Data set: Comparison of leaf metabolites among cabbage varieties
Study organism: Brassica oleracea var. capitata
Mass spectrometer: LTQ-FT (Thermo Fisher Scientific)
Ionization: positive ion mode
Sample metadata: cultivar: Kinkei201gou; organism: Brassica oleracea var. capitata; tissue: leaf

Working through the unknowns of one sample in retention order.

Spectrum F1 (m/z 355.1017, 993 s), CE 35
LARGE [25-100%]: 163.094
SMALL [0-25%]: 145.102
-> Ion formula C16H19O9+; adduct and structure open. A better scan would help confirm this. Much of the strong signal is not assigned to this ion.

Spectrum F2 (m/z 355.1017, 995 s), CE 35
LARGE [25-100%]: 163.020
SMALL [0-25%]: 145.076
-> Ion formula C16H19O9+; adduct and structure open. A better scan would help confirm this. Much of the strong signal is not assigned to this ion.

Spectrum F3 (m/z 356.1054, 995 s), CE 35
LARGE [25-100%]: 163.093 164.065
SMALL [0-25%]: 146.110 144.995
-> Ion formula probably C16H19O9+. The selected precursor is its M+1 isotope peak.

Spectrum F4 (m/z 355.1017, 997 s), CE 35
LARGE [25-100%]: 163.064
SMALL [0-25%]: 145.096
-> Ion formula C16H19O9+; adduct and structure open. A better scan would help confirm this. Much of the strong signal is not assigned to this ion.

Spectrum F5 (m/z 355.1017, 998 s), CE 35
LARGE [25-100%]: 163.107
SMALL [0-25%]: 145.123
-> Ion formula C16H19O9+; adduct and structure open. A better scan would help confirm this. Much of the strong signal is not assigned to this ion.

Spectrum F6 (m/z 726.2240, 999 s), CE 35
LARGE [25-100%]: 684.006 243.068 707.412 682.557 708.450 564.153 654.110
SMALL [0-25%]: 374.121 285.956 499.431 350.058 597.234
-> Ion formula C32H40NO18+; adduct and structure open. Another ion of the same compound would help confirm this. Much of the strong signal is not assigned to this ion.

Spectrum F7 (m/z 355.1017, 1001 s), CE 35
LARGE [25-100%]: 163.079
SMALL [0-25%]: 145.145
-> Ion formula C16H19O9+; adduct and structure open. A better scan would help confirm this. Much of the strong signal is not assigned to this ion.

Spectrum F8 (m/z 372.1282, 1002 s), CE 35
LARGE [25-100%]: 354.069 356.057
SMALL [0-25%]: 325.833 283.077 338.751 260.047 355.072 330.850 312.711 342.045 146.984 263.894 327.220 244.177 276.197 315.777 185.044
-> Ion formula C16H22NO9+; adduct and structure open. Another ion of the same compound would help confirm this. Much of the strong signal is not assigned to this ion.

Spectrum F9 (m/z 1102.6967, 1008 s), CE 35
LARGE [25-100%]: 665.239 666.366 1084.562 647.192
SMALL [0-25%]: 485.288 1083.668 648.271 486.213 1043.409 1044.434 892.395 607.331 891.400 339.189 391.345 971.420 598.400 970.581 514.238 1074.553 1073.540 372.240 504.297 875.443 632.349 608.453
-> [M+H]+ of C60H92N8O11; a weak lead is Aureobasidin A, CCC(C)C1NC(=O)C2CCCN2C(=O)C(Cc2ccccc2)N(C)C(=O)C(Cc2ccccc2)NC(=O)C(C(C)C)N(C)C(=O)C(C(C)CC)OC(=O)C(C(C)(C)O)N(C)C(=O)C(CC(C)C)NC(=O)C(C(C)C)N(C)C1=O or something close to it. The selected precursor is its M+1 isotope peak.

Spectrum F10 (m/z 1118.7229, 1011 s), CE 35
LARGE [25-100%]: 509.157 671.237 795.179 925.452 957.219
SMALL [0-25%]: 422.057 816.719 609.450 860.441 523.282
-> Ion formula probably C60H96N9O11+. Another ion of the same compound would help confirm this.

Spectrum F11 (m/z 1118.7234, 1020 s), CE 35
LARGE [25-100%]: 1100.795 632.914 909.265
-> Ion formula probably C60H96N9O11+. Another ion of the same compound would help confirm this. Much of the strong signal is not assigned to this ion.

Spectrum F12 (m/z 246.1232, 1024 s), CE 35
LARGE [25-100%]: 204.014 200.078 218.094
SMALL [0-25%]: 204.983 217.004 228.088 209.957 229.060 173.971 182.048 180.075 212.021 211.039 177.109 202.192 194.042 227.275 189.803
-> Ion formula probably C13H16N3O2+. A better scan would help confirm this. Much of the strong signal is not assigned to this ion.

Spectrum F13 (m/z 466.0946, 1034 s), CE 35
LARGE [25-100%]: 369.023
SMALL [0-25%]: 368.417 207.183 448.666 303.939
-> Likely inorganic or metal-containing ion. A better scan would help confirm this.

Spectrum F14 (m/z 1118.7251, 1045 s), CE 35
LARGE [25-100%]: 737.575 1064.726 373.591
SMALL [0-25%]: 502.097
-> Ion formula probably C60H96N9O11+. Another ion of the same compound would help confirm this.

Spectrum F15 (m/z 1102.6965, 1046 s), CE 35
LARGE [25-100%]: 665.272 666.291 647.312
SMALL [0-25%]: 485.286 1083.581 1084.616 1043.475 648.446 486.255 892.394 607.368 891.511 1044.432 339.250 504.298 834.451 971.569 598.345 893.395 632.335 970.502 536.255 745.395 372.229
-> [M+H]+ of C60H92N8O11; a weak lead is Aureobasidin A, CCC(C)C1NC(=O)C2CCCN2C(=O)C(Cc2ccccc2)N(C)C(=O)C(Cc2ccccc2)NC(=O)C(C(C)C)N(C)C(=O)C(C(C)CC)OC(=O)C(C(C)(C)O)N(C)C(=O)C(CC(C)C)NC(=O)C(C(C)C)N(C)C1=O or something close to it. The selected precursor is its M+1 isotope peak.

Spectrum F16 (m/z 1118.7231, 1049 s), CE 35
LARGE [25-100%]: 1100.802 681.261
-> Ion formula probably C60H96N9O11+. Another ion of the same compound would help confirm this. Much of the strong signal is not assigned to this ion.

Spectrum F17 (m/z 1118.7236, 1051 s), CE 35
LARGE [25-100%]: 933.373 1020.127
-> Ion formula probably C60H96N9O11+. Another ion of the same compound would help confirm this. Much of the strong signal is not assigned to this ion.

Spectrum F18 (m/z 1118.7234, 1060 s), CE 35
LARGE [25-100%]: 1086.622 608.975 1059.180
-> Ion formula probably C60H96N9O11+. Another ion of the same compound would help confirm this. Much of the strong signal is not assigned to this ion.

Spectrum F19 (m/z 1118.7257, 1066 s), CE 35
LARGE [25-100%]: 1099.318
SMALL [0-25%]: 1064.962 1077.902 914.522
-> Ion formula probably C60H96N9O11+. Another ion of the same compound would help confirm this. Much of the strong signal is not assigned to this ion.
